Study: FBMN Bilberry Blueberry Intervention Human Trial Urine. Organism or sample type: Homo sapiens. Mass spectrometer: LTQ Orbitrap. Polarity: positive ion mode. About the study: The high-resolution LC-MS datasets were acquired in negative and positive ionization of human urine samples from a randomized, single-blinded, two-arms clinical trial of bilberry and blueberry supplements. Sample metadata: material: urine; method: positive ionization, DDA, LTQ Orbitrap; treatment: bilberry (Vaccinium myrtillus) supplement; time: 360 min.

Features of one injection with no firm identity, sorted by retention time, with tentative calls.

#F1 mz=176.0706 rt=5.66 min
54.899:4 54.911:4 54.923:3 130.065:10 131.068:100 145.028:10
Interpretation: Precursor loses CH5N to 145.028, CH2O2 to 130.065. Likely formula C10H9NO2 ([M+H]+, ion C10H10NO2+). Some main peaks are unassigned, so the spectrum may be mixed.

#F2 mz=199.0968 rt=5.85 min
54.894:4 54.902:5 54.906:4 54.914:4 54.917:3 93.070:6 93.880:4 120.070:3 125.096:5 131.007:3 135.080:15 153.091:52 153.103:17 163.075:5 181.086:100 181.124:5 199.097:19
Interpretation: Precursor loses H2O to 181.086, CH2O2 to 153.091, CH2O2 + H2O to 135.080. Likely formula C10H14O4 ([M+H]+, ion C10H15O4+).

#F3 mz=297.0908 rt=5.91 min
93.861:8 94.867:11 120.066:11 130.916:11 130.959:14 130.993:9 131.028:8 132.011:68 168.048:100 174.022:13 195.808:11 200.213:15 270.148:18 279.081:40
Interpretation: Precursor loses H2O to 279.081, C5H7NO3 to 168.048.

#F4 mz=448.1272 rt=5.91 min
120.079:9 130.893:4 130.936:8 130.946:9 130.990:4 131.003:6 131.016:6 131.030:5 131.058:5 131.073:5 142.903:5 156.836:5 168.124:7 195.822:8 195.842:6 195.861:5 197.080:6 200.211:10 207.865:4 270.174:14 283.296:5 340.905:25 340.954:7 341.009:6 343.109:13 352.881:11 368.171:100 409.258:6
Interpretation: Precursor loses SO3 to 368.171.

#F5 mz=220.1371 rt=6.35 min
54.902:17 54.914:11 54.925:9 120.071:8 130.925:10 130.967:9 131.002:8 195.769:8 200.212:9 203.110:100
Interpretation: Precursor loses NH3 to 203.110. Formula candidates: C10H22NO2S+ (score 0.24, explains 26%).

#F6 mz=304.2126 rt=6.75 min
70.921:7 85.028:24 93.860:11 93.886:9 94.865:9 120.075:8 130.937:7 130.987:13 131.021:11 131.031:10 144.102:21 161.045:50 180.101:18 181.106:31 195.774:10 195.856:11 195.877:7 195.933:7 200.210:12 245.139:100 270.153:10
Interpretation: Precursor loses C3H9N to 245.139. Likely formula C15H29NO5 ([M+H]+, ion C15H30NO5+). A better scan would help confirm this.

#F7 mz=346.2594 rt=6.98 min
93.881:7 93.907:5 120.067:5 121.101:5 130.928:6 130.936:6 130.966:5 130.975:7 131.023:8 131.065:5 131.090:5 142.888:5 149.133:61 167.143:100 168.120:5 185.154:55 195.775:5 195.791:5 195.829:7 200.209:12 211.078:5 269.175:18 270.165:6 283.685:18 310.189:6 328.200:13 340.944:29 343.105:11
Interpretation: Formula candidates: C18H36NO5+ (score 0.32, explains 41%).

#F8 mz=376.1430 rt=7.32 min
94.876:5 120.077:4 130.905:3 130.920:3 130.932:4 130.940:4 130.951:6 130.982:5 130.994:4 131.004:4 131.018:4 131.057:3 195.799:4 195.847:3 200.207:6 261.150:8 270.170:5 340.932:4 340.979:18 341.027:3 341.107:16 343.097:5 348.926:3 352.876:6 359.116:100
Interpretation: Precursor loses NH3 to 359.116, H2O + NH3 to 341.107.

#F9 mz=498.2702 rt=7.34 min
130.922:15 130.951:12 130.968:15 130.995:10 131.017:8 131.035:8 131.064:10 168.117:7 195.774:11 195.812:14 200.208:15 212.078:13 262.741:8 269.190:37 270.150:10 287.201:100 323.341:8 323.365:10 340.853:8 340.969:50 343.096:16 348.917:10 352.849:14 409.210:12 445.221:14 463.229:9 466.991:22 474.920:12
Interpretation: Best ion formula, uncertain: C25H40NO9+. Some main peaks are unassigned, so the spectrum may be mixed.

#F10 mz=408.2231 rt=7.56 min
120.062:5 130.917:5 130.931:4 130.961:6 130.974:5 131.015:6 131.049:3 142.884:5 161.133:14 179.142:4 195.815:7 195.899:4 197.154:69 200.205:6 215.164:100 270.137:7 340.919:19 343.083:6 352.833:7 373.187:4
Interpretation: Best ion formula, uncertain: C18H34NO9+.

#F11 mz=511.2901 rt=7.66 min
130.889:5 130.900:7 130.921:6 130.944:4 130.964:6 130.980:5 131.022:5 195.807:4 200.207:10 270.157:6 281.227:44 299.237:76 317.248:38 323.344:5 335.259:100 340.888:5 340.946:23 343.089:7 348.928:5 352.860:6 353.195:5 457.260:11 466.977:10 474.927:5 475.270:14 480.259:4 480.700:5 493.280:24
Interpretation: Precursor loses H2O to 493.280, 2 H2O to 475.270, C6H8O6 to 335.259. Likely formula C27H42O9 ([M+H]+, ion C27H43O9+).

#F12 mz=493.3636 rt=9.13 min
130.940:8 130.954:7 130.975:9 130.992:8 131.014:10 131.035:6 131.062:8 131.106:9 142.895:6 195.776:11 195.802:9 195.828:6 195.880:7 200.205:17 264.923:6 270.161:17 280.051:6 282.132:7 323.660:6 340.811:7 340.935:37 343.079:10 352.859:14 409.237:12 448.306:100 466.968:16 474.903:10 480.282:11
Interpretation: Precursor loses C2H7N to 448.306.
